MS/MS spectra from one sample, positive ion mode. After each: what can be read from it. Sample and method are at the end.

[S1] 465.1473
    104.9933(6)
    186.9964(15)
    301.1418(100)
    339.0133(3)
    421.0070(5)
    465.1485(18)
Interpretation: Formula candidates: C25H25N2O5S+, score 0.12. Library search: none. Retention 0.5 min.

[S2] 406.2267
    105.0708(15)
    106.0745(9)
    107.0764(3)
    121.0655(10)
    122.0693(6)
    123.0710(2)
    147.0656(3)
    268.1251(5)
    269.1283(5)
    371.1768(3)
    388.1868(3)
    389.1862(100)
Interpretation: Low-mass fragments fit 121.0655 C8H9O+, 105.0708 C8H9+. No formula scored well. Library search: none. Retention 0.6 min.

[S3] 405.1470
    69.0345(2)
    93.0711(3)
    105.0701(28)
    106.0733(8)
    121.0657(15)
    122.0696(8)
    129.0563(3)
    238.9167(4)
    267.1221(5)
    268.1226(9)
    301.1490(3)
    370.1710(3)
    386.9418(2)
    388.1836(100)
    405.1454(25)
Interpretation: Low-mass fragments fit 121.0657 C8H9O+, 105.0701 C8H9+. No formula scored well. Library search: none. Retention 0.8 min.

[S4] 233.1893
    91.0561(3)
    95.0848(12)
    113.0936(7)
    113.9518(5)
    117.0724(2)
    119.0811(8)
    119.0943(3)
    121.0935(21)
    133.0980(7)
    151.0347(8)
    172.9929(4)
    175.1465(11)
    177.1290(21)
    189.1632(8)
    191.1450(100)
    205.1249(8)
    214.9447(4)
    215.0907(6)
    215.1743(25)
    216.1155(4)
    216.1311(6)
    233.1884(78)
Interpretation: Ion formula probably C16H25O+. This scan alone may not settle the call. Retention 0.9 min.

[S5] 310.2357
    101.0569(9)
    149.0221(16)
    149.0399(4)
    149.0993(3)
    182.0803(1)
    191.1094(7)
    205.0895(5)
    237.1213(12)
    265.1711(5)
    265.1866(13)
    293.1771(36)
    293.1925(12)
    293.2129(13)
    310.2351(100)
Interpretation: Ion formula probably C16H33NNaO3+. This ion alone may not settle the call. Retention 0.9 min.

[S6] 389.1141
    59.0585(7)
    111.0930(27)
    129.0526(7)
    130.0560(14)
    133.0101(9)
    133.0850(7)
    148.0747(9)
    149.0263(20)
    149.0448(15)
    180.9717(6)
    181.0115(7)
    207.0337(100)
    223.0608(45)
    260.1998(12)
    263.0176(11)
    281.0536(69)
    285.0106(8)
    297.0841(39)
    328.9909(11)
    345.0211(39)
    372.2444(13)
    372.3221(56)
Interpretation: Reads as siloxane background ion. Estimated probability 0.95. Retention 1.3 min.

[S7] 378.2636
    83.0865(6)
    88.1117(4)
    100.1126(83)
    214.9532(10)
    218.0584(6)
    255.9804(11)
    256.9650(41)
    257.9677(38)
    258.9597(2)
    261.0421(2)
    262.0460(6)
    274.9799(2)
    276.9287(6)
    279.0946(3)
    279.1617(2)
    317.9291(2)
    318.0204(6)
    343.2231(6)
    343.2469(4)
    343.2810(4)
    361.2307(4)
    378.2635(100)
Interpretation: Ion C22H36NO4+, likely [M+H]+ of C22H35NO4; structure open. Retention 1.6 min.

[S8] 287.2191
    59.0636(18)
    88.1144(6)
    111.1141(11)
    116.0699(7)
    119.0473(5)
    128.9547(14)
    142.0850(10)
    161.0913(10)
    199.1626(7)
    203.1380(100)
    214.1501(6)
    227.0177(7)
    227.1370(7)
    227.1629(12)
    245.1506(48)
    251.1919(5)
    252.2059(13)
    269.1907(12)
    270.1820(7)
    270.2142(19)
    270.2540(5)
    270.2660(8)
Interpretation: No formula scored well. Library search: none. Retention 1.6 min.

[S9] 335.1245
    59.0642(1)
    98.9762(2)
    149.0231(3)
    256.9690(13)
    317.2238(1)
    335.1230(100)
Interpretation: Ion formula C19H20NaO4+; adduct and structure open. This ion alone may not settle the call. Retention 2.2 min.

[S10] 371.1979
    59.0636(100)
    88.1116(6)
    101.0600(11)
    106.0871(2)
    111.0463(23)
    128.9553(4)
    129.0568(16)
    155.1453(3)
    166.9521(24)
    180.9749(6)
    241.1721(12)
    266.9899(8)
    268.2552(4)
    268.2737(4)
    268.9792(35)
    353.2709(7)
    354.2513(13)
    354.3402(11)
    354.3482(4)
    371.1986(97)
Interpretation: Low-mass fragments fit 101.0600 C5H9O2+, 88.1116 C5H14N+. No formula scored well. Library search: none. Retention 2.3 min.

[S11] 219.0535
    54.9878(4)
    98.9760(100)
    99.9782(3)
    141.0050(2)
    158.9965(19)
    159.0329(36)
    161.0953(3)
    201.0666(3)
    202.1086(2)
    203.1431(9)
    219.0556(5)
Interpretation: Reads as metal adduct ion. Estimated probability 0.60. Retention 2.5 min.

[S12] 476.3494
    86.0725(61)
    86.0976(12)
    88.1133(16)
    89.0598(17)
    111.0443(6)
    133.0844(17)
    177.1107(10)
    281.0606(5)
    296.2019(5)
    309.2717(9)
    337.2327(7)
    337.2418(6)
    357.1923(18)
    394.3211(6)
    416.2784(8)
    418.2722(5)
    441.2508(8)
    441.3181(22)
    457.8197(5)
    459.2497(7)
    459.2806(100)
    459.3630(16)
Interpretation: Low-mass fragments fit 111.0443 C6H7O2+, 89.0598 C4H9O2+. Possible markers: 89.0598 (polyethylene glycol unit). No formula scored well. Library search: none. Retention 4.2 min.

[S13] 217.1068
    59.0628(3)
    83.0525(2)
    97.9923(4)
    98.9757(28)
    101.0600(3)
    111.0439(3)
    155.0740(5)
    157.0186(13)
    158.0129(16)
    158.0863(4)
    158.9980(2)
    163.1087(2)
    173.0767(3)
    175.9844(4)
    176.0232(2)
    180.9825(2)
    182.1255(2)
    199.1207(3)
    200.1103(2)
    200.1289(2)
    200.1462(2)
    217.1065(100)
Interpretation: Ion formula probably C10H17O5+. This spectrum alone may not be enough to confirm it. Retention 4.5 min.

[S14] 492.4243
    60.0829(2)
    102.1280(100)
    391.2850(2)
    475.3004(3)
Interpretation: Low-mass fragments fit 102.1280 C6H16N+. Formula candidates: C27H58NO6+, score 0.16. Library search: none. Retention 5.3 min.

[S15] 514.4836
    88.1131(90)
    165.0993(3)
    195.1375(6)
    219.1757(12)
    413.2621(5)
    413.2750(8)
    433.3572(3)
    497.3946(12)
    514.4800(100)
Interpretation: Formula candidates: C31H64NO4+, score 0.66. If C31H64NO4+: fragment formulas: 219.1757 C15H23O+, 195.1375 C12H19O2+. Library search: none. Retention 5.6 min.

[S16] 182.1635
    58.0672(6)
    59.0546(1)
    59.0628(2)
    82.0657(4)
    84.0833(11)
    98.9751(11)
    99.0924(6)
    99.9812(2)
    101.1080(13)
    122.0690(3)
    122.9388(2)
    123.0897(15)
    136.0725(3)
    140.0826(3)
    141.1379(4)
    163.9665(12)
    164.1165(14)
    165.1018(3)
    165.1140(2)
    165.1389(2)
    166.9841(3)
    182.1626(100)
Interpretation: Losses from the precursor: C3H9N to 123.0897. Low-mass fragments fit 141.1379 C8H17N2+, 101.1080 C5H13N2+. No formula scored well. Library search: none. Retention 6.7 min.

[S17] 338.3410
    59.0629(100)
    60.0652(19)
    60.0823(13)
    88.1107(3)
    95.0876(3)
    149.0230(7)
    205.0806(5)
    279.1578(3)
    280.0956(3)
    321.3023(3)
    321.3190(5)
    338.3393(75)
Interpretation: Ion formula probably C22H44NO+. This spectrum alone may not be enough to confirm it. Retention 6.7 min.

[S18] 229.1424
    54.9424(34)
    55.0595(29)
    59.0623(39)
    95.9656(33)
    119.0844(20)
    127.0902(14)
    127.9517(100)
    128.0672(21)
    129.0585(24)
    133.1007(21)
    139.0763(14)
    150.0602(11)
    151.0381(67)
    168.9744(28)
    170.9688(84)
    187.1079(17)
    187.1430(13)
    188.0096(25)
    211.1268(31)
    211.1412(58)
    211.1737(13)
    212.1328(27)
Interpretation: Low-mass fragments fit 139.0763 C8H11O2+. No formula scored well. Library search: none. Retention 6.8 min.

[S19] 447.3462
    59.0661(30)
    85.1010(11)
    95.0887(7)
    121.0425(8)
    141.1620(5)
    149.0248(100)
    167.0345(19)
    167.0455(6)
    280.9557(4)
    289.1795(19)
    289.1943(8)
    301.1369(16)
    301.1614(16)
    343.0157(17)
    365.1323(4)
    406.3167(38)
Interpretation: Ion formula C28H47O4+; adduct and structure open. Retention 6.8 min.

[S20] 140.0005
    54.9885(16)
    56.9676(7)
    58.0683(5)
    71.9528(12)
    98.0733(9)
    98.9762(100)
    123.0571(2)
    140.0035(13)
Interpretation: Reads as inorganic or metal-containing ion. Estimated probability 0.80. Retention 6.9 min.

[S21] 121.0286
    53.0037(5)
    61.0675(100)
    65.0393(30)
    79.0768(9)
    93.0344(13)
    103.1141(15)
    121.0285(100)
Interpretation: Ion formula C7H5O2+; adduct and structure open. Retention 7.0 min.

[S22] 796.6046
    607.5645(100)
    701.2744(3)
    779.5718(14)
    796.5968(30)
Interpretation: Ion C42H87NO10P+, likely [M+NH4]+ of C42H83O10P; structure open. Estimated probability 0.84. Retention 7.0 min.
Fragment ions: 607.5645: C39H75O4+; 796.5968: C42H87NO10P+ (precursor)

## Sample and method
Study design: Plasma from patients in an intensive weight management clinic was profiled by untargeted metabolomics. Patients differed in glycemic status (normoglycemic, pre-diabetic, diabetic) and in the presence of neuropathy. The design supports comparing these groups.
Sample: material: lipid standards; run type: standard; method: reversed-phase LC-MS QTOF positive mode
Study: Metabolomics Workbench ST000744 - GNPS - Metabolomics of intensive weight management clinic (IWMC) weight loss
